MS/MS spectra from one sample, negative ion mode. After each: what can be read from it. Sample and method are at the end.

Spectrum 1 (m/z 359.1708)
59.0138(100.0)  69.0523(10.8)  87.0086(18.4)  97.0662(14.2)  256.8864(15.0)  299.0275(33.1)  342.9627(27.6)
The ion is C17H27O8-. This scan alone may not settle the call. (p = 0.97) The spectrum may be mixed. RT = 1.1 min CE 30.
Peak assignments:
- m/z 59.0138 C2H3O2-
- m/z 87.0086 C3H3O3-
- m/z 97.0662 C6H9O-

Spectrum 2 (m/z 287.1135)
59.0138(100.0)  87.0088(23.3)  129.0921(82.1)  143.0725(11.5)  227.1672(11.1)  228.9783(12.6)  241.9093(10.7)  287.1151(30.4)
Tentative composition C13H19O7-. This scan alone may not settle the call. (p = 0.83) The spectrum may be mixed. RT = 1.1 min CE 30.
Peak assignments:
- m/z 59.0138 C2H3O2-
- m/z 87.0088 C3H3O3-
- m/z 129.0921 C7H13O2-
- m/z 287.1151 precursor

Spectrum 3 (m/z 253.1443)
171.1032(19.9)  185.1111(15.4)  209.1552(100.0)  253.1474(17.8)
C14H21O4-; most likely C14H22O4 as [M-H]-. No structure assigned. (p = 0.87) The spectrum may be mixed. RT = 1.1 min CE 30.
Peak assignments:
- m/z 171.1032 C9H15O3- (C5H6O lost)
- m/z 209.1552 C13H21O2- (CO2 lost)
- m/z 253.1474 precursor
Chance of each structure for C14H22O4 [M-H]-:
- 0.26 C=C1C(=O)OC(CCCCCCCC)C1C(=O)O
- 0.04 4-methyl-2-octyl-5-oxo-2H-furan-3-carboxylic acid, CCCCCCCCC1OC(=O)C(C)=C1C(=O)O
- 0.70 not listed

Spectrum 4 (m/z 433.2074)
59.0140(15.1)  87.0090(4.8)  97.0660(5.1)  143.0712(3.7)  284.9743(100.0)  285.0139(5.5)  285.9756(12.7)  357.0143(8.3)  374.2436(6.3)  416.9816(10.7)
The ion is C20H33O10-. This ion alone may not settle the call. Some main peaks are unassigned, so the spectrum may be mixed. The spectrum may be mixed. RT = 1.1 min CE 30.

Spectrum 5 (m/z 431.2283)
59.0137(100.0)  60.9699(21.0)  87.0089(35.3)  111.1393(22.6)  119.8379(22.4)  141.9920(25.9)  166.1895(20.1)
The ion is C21H35O9-. This scan alone may not settle the call. (p = 0.96). RT = 1.1 min CE 30.
Peak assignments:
- m/z 59.0137 C2H3O2-
- m/z 87.0089 C3H3O3-

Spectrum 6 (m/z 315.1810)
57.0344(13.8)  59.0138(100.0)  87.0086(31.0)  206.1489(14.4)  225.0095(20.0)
Tentative composition C16H27O6-. (p = 0.90) The spectrum may be mixed. RT = 1.1 min CE 30.
Peak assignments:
- m/z 57.0344 C3H5O-
- m/z 59.0138 C2H3O2-
- m/z 87.0086 C3H3O3-

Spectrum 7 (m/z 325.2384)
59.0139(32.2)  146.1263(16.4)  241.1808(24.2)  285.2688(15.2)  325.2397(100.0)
Tentative composition C19H33O4-. (p = 0.54) The spectrum may be mixed. RT = 1.1 min CE 30.
Peak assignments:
- m/z 59.0139 C2H3O2-
- m/z 241.1808 C14H25O3- (C5H8O lost)
- m/z 325.2397 precursor

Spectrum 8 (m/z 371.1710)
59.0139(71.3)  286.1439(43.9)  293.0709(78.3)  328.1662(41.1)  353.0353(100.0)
The ion is C18H27O8-. This ion alone may not settle the call. Some main peaks are unassigned, so the spectrum may be mixed. The spectrum may be mixed. RT = 1.1 min CE 30.

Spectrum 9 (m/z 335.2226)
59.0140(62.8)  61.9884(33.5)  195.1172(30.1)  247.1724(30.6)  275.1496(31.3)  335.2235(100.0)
Tentative composition C20H31O4-. RT = 1.1 min CE 30.

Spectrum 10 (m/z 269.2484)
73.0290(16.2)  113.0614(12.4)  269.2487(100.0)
Tentative composition C17H33O2-. This scan alone may not settle the call. (p = 0.71) The spectrum may be mixed. RT = 1.1 min CE 30.
Peak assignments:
- m/z 73.0290 C3H5O2-
- m/z 113.0614 C6H9O2-
- m/z 269.2487 precursor

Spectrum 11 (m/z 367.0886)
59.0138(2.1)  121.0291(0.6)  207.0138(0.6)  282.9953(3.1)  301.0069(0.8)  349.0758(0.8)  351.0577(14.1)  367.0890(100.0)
Likely metal adduct ion. (p = 0.60). RT = 1.1 min CE 30.

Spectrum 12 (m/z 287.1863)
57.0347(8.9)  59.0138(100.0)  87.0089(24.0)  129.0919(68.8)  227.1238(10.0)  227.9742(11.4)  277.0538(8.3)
Tentative composition C15H27O5-. (p = 0.62) The spectrum may be mixed. RT = 1.1 min CE 30.
Peak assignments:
- m/z 57.0347 C3H5O-
- m/z 59.0138 C2H3O2-
- m/z 87.0089 C3H3O3-
- m/z 129.0919 C7H13O2-

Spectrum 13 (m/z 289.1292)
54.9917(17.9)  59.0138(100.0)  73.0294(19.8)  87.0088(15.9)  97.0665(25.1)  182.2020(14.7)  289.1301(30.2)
Tentative composition C13H21O7-. (p = 0.77). RT = 1.1 min CE 30.
Peak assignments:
- m/z 59.0138 C2H3O2-
- m/z 73.0294 C3H5O2-
- m/z 87.0088 C3H3O3-
- m/z 97.0665 C6H9O-
- m/z 289.1301 precursor

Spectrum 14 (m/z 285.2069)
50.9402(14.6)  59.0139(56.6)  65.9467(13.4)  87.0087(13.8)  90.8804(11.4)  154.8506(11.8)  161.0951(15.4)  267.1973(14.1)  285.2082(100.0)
The ion is C16H29O4-. This scan alone may not settle the call. (p = 0.97) The spectrum may be mixed. RT = 1.1 min CE 30.
Peak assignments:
- m/z 59.0139 C2H3O2-
- m/z 87.0087 C3H3O3-
- m/z 267.1973 C16H27O3- (H2O lost)
- m/z 285.2082 precursor

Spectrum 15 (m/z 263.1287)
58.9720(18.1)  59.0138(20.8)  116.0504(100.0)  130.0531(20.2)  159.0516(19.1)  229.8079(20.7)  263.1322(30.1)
The ion is C15H19O4-. This scan alone may not settle the call. The spectrum may be mixed. RT = 1.1 min CE 30.

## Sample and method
Mass spectrometer: Thermo Orbitrap ID-X Tribrid
Sample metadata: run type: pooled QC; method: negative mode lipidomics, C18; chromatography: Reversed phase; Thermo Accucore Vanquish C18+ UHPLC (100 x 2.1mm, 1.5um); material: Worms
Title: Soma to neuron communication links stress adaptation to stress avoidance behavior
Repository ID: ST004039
